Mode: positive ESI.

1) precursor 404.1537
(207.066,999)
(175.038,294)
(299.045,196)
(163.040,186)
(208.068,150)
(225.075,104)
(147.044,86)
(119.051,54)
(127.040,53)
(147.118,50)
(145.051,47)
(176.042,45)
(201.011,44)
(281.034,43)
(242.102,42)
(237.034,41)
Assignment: Small ions: 147.118 C11H15+, 127.040 C6H7O3+. No confident formula. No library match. Retention time: 195 s.

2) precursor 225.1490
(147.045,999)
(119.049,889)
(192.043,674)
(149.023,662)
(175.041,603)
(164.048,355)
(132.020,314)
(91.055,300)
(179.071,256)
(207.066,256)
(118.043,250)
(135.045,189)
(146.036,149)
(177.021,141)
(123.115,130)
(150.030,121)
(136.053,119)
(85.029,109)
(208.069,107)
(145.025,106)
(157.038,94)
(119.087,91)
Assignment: Ion formula probably C13H21O3+. This spectrum alone may not be enough to confirm it. Much of the strong signal is not assigned to this ion. Retention time: 194 s.

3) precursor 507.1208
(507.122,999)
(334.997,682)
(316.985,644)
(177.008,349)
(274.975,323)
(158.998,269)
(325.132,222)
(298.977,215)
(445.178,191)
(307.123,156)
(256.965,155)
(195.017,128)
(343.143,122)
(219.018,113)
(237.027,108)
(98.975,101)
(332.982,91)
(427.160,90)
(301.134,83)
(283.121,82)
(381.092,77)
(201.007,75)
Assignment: No confident formula. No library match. Retention time: 180 s.

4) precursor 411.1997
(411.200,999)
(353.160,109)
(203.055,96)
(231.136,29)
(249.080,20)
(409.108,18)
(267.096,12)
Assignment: Likely formula C19H32O8 ([M+Na]+, ion C19H32NaO8+). Retention time: 175 s.

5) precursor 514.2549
(259.097,999) "C15H15O4+"
(496.245,844) "C27H34N3O6+ loss of H2O"
(514.257,508) "C27H36N3O7+ precursor"
(425.170,296) "C23H25N2O6+ loss of C4H11NO"
(372.193,262) "C20H26N3O4+"
(497.249,262)
(129.139,216) "C7H17N2+"
(198.123,190)
(479.221,161) "C27H31N2O6+ loss of H2O + NH3"
(325.108,154) "C19H17O5+"
(112.111,153) "C7H14N+"
(155.119,146) "C8H15N2O+"
(260.101,126)
(265.086,123) "C17H13O3+"
(323.092,112) "C19H15O5+"
(297.112,106)
(426.178,103) "C23H26N2O6+•"
(239.140,101) "C12H19N2O3+"
(407.164,95)
(255.158,68)
(137.059,67)
(408.147,65)
Assignment: Ion formula probably C27H36N3O7+. (p = 0.65). Retention time: 203 s.

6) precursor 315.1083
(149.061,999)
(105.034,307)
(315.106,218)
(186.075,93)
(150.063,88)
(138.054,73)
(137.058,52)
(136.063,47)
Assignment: Ranked ion formulas (unconfirmed): C15H15N4O4+, score 0.36. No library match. Retention time: 27 s.

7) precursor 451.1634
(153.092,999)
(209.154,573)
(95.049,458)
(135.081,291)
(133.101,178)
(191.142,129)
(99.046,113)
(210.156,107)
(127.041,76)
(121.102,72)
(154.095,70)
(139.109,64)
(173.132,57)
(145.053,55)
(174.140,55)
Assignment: Small ions: 135.081 C9H11O+, 133.101 C10H13+, 121.102 C9H13+. No confident formula. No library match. Retention time: 181 s.

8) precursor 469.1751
(209.154,999) "C13H21O2+"
(153.091,712) "C9H13O2+"
(133.101,677) "C10H13+"
(147.118,548) "C11H15+"
(191.144,489) "C13H19O+"
(173.132,392) "C13H17+"
(227.165,375) "C13H23O3+"
(109.066,208)
(107.086,169) "C8H11+"
(135.081,168) "C9H11O+"
(115.076,153) "C6H11O2+"
(210.158,148)
(165.128,133) "C11H17O+"
(97.064,132) "C6H9O+"
(121.102,129)
(154.094,125)
(163.149,113) "C12H19+"
(95.049,112) "C6H7O+"
(149.134,108)
(167.145,92)
(99.044,88) "C5H7O2+"
(134.106,84)
Assignment: Ion formula probably C19H33O11S+. (p = 0.57). Retention time: 181 s.
Chance of each structure for C19H32O11S [M+H]+: CC(C=CC1(O)C(C)CC(=O)CC1(C)C)OC1OC(CO)C(O)C(OS(=O)(=O)O)C1O: 0.15; not listed: 0.85

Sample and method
Source given for the study: food metagenome
Acquired on: maXis
Setting: food
Extract: ethanol
Food type: Borage
Method: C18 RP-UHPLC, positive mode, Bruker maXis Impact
Material: borage blue leaf
Study: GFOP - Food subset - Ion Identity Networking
Keywords: GFOP, Food, FoodOmics, untargeted metabolomics
Repository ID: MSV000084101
